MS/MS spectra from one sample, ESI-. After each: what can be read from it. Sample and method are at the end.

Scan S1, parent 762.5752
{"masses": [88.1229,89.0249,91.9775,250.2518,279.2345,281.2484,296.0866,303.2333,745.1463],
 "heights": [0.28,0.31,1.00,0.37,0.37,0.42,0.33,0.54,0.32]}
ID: Ion formula probably C41H80NO11-. The spectrum may be mixed. Eluted at 8.3 min. Collision energy 27.5.

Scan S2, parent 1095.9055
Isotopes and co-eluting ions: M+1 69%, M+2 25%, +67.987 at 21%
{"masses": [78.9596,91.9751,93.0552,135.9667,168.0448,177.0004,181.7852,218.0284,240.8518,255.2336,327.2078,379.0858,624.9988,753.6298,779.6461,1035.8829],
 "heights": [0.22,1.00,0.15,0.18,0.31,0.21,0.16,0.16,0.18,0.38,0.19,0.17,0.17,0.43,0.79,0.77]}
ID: Mass differences fit C2H4O2 to 1035.8829. By mass alone: 93.0552 C3H9O3-. No formula scored well. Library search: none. Eluted at 20.7 min. Collision energy 27.5.

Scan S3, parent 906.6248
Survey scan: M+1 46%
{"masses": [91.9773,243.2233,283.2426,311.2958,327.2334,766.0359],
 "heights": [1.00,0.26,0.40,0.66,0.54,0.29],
 "assignment": ["","","C21H31-","C20H39O2-","",""]}
ID: Ion formula probably C51H89NO10P-. Estimated probability 0.71. Eluted at 12.8 min. Collision energy 27.5.

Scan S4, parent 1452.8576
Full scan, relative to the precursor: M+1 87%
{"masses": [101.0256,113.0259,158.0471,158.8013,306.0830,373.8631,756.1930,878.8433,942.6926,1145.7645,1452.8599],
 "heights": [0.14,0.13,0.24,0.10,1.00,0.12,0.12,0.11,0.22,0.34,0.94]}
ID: By mass alone: 113.0259 C5H5O3-, 101.0256 C4H5O3-. No formula scored well. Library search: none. Eluted at 10.5 min. Collision energy 27.5.

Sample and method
MS platform: Thermo Q Exactive Orbitrap
Study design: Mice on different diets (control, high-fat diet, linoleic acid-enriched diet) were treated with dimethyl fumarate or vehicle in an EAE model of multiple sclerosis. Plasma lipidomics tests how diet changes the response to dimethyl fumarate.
Run type: pooled QC
Sample metadata: material: Blood (plasma); chromatography: Reversed phase; Thermo Acclaim C30 (150 x 2.1mm,3um)
Project: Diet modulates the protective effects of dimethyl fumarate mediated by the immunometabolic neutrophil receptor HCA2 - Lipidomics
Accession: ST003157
